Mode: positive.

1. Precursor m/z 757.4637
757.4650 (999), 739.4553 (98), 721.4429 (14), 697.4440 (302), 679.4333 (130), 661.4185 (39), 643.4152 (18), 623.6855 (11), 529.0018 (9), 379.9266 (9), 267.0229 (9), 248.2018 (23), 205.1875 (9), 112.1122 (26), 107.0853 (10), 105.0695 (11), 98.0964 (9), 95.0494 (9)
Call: Mass differences fit C2H4O2 to 697.4440. Ion C42H65N2O10+, likely [M+H]+ of C42H64N2O10; structure open. Confidence 0.74. Retention 9.4 min.
Structure candidates for C42H64N2O10 [M+H]+, most likely first: CNCCNCC1(O)C2OC(=O)C=C2C2C(CC3(O)C2(C)CCC2C3(O)CC3CC(C(C)C4CCCC4)CCC4C(O)CCC2(C=O)C34OC(C)=O)C1O (in silico) (0.05) | CNCCNCC1(O)C2OC(=O)C=C2C2C(CC3(OC(C)=O)C2(C)CCC2C3(O)CC3CC(C(C)C4CCCC4)CCC4C(O)CCC2(C=O)C34O)C1O (in silico) (0.03) | CNCCNCC1(O)C2OC(=O)C=C2C2C(CC3(O)C2(C)CCC2C3(O)CC3CC(C(C)C4CCCC4)CCC4C(OC(C)=O)CCC2(C=O)C34O)C1O (in silico) (0.03) | none of these (0.89)

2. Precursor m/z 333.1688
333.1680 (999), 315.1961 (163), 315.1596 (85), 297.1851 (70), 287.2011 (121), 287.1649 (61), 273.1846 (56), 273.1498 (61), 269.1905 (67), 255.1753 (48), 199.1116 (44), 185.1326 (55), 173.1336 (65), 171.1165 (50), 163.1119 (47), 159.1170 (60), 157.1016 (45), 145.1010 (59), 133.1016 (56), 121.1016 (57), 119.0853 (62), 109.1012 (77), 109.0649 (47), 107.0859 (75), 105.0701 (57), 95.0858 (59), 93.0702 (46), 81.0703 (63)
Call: Mass differences fit H2O to 315.1596, C6H10O5 to 171.1165. By mass alone: 109.1012 C8H13+, 107.0859 C8H11+, 81.0703 C6H9+. No formula scored well. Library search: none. Retention 9.3 min.

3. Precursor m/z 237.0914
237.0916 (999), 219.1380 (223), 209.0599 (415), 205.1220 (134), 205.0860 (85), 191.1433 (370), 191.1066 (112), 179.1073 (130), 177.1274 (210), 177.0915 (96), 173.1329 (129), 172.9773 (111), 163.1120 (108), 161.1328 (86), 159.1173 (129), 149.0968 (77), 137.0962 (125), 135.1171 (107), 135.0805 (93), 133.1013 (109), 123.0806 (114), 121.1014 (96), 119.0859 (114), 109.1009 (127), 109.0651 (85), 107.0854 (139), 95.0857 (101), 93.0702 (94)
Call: Mass differences fit C2H4 to 209.0599. Ion C16H13O2+, likely [M+H]+ of C16H12O2; structure open. Retention 9.2 min.

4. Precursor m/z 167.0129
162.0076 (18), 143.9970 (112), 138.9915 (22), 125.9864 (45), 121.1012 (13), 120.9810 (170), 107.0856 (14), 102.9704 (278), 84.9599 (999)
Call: Reads as inorganic or metal-containing ion. Confidence 0.80. Retention 9.3 min.

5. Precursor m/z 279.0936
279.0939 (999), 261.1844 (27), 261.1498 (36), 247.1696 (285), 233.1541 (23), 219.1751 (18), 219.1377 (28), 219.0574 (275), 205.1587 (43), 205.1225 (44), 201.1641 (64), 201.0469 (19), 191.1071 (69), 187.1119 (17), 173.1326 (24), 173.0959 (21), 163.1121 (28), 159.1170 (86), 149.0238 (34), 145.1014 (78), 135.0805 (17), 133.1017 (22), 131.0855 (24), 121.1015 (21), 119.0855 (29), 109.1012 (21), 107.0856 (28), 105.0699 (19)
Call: Ion formula C18H16OP+; adduct and structure open. Retention 9.2 min.

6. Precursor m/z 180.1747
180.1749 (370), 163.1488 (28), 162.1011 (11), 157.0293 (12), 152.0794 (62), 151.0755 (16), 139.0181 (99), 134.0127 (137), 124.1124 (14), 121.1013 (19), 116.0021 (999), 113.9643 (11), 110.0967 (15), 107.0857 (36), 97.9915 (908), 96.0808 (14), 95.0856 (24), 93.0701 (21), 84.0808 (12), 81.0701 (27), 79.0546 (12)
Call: Ion formula C12H22N+; adduct and structure open. This scan alone may not settle the call. Much of the strong signal is not assigned to this ion. Retention 9.2 min.

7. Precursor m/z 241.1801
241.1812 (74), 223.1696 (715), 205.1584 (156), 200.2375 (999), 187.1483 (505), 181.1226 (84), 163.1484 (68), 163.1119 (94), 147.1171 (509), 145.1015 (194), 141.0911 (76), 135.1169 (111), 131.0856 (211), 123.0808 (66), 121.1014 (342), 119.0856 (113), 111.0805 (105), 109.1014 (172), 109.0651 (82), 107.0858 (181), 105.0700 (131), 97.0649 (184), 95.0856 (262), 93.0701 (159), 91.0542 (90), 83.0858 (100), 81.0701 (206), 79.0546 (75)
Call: Mass differences fit H2O to 223.1696, 2 H2O to 205.1584, 3 H2O to 187.1483. Ion formula C14H25O3+; adduct and structure open. Confidence 0.98. Retention 9.2 min.

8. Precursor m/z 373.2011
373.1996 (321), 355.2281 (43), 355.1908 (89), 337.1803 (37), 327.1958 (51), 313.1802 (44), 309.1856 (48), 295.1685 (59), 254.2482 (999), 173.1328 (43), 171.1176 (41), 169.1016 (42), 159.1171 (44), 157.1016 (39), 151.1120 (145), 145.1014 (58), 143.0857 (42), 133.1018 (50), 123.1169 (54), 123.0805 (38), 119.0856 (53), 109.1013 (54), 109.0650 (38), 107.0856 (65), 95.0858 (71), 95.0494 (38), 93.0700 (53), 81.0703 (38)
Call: Ion formula C22H29O5+; adduct and structure open. Much of the strong signal is not assigned to this ion. Retention 9.5 min.

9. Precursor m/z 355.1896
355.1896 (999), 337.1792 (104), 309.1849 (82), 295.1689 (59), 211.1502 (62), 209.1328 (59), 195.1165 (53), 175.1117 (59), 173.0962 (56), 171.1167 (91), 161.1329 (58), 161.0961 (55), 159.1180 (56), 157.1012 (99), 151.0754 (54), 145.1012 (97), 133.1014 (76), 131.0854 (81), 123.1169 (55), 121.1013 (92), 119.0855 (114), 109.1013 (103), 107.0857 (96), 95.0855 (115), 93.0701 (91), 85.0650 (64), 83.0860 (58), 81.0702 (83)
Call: Mass differences fit H2O to 337.1792, CH2O2 to 309.1849, C2H4O2 to 295.1689, C6H10O4 to 209.1328. Tentative composition C20H28NaO4+. Another ion of the same compound would help confirm this. Confidence 0.80. Retention 9.6 min.

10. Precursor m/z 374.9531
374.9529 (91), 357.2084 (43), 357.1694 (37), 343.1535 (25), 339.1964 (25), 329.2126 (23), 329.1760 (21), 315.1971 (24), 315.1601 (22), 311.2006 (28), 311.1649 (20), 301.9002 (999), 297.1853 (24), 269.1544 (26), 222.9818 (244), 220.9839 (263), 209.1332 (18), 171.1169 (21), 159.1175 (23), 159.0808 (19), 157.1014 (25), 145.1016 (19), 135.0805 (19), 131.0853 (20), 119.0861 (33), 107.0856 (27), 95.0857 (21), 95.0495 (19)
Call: Formula candidates: C16H9BrClN2O2+, score 0.59. If right, neutral C16H8BrClN2O2, [M+H]+. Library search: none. Retention 9.0 min.

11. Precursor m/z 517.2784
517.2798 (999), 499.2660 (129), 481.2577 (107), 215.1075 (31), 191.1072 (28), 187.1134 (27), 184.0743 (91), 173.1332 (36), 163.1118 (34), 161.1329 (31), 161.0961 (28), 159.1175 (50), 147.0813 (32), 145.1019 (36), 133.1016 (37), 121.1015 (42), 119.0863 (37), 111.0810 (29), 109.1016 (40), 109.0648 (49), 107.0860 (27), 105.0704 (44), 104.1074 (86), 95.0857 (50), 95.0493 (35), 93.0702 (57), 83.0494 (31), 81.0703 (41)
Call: Mass differences fit 2 H2O to 481.2577. By mass alone: 104.1074 C5H14NO+, 95.0857 C7H11+, 93.0702 C7H9+. Possible markers: 104.1074 (choline). No formula scored well. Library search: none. Retention 9.6 min.

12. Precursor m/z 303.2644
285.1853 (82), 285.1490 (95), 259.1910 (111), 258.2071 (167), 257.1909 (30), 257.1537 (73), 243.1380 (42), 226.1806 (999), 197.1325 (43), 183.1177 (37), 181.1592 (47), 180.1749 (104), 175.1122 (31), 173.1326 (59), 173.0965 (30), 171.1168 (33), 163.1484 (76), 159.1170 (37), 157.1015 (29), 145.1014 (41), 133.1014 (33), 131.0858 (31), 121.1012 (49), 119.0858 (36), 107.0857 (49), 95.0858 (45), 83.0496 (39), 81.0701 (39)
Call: Mass differences fit C2H7N to 258.2071. Tentative composition C16H35N2O3+. Confidence 0.60. Retention 9.2 min.

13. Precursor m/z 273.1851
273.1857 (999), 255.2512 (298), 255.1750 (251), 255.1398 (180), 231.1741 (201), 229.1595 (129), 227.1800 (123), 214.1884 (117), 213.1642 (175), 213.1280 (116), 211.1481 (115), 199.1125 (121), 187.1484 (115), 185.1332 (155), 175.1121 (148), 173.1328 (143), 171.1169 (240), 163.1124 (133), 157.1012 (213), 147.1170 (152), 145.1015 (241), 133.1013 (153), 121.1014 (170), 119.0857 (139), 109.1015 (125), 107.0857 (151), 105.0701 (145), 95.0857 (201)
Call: Mass differences fit H2O to 255.1750, C2H2O to 231.1741, CH2O2 to 227.1800, C2H4O2 to 213.1642. Ion formula C18H25O2+; adduct and structure open. Confidence 0.99. Retention 9.1 min.

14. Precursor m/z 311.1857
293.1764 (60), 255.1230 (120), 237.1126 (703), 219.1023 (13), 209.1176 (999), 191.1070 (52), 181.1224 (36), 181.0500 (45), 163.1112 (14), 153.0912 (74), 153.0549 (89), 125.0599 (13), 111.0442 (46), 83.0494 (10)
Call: Mass differences fit C4H8 to 255.1230. Ion C17H27O5+, likely [M+H]+ of C17H26O5; structure open. Confidence 0.83. Retention 9.2 min.

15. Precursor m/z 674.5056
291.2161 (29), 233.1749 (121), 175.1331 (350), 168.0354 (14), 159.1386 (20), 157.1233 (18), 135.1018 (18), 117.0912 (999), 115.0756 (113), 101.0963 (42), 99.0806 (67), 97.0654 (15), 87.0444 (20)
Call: [M+NH4]+ of C33H68O12, probably PPG (11), CC(O)COC(C)COC(C)COC(C)COC(C)COC(C)COC(C)COC(C)COC(C)COC(C)COC(C)CO. Likely class: Organooxygen compounds. Confidence 0.71. Retention 9.5 min.
Structure candidates for C33H68O12 [M+NH4]+, most likely first: PPG (11), CC(O)COC(C)COC(C)COC(C)COC(C)COC(C)COC(C)COC(C)COC(C)COC(C)COC(C)CO (0.71) | none of these (0.29)

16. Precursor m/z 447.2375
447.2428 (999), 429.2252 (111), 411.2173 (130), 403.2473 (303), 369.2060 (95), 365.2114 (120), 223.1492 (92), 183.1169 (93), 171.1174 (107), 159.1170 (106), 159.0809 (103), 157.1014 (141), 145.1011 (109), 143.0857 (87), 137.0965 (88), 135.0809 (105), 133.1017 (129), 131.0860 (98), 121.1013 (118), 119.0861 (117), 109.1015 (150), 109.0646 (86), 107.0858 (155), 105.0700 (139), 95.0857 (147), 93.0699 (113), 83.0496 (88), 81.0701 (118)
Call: Mass differences fit 2 H2O to 411.2173, CO2 to 403.2473. By mass alone: 109.1015 C8H13+, 107.0858 C8H11+, 95.0857 C7H11+. Formula candidates: C25H35O7+, score 0.89. If right, neutral C25H34O7, [M+H]+. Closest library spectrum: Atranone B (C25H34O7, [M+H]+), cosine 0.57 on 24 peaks; too weak to name it. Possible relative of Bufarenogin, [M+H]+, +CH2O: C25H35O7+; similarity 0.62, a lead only. Retention 9.0 min.

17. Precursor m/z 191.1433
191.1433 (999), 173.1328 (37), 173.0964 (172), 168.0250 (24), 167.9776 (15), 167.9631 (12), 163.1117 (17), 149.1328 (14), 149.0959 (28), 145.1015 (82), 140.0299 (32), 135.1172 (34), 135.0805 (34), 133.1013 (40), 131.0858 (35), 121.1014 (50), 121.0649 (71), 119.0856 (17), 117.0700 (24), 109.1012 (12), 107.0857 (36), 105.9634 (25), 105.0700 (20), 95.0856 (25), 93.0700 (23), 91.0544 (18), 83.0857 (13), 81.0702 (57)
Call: Mass differences fit H2O to 173.1328, C3H6 to 149.0959, C2H6O to 145.1015, C4H8 to 135.0805. Ion formula C13H19O+; adduct and structure open. Confidence 1.00. Retention 9.3 min.

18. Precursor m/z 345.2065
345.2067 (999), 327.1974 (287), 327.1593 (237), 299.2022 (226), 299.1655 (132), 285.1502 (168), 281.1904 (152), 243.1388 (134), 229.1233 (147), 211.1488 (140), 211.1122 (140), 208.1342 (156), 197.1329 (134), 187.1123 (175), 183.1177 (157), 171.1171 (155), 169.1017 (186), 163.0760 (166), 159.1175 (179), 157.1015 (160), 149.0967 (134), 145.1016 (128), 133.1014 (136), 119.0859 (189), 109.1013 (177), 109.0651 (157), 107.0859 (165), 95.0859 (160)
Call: Mass differences fit CH2O2 to 299.2022, C2H6O to 299.1655, CH2O2 + H2O to 281.1904. Ion formula C21H29O4+; adduct and structure open. Confidence 0.99. Retention 9.3 min.
Structure candidates, most likely first: CC1=C2C(O)C(=O)OC3CC4C(C)(C)C(=O)C=CC4(C)C(CC1)C23C as [M+H]+ (0.04) | C=C1C(=O)C23CCC1CC2C1(CCCC)C(=O)OCC(C)C1CC3=O as [M+H]+ (0.04) | 17,21-dihydroxy-5beta-pregnane-3,11,20-trione, CC12CCC(=O)CC1CCC1C2C(=O)CC2(C)C1CCC2(O)C(=O)CO as [M+H-H2O]+ (0.04) | none of these (0.88)

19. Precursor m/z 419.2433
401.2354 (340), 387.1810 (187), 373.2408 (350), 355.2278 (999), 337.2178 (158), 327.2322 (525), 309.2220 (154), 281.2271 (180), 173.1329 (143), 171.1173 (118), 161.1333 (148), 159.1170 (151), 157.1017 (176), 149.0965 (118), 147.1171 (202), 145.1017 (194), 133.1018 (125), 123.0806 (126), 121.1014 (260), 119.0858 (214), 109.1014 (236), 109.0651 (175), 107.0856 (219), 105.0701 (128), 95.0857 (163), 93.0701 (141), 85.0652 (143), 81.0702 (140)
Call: Mass differences fit CH2O2 + H2O to 355.2278. [M+H]+ of C24H34O6; a weak lead is CC(C)C1=CC23CCC4C(C)(C(=O)O)CCCC4(C)C2CC1C(C(=O)O)C3C(=O)O or something close to it. Confidence 0.51. Retention 9.5 min.
Structure candidates for C24H34O6 [M+H]+, most likely first: CC(C)C1=CC23CCC4C(C)(C(=O)O)CCCC4(C)C2CC1C(C(=O)O)C3C(=O)O (0.37) | CC(C)C1=CC23CCC4C(C)(C(=O)O)CCCC4(C)C2CC1C(OC=O)C3C(=O)O (0.08) | CC(C)C12C=C3C(CC4C(C)(C(=O)O)CCCC4(C)C3CC1)C(C(=O)O)C2C(=O)O (0.05) | none of these (0.50)

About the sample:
Source given for the study: environmental samples
MS platform: Q Exactive
Preparation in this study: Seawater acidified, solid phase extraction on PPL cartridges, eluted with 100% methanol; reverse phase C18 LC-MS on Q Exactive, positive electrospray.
Extract: solid phase extraction (PPL), methanol
Material: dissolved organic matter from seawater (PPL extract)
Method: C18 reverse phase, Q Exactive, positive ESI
Study: Lab ETNP 2017 and 2018
Accession: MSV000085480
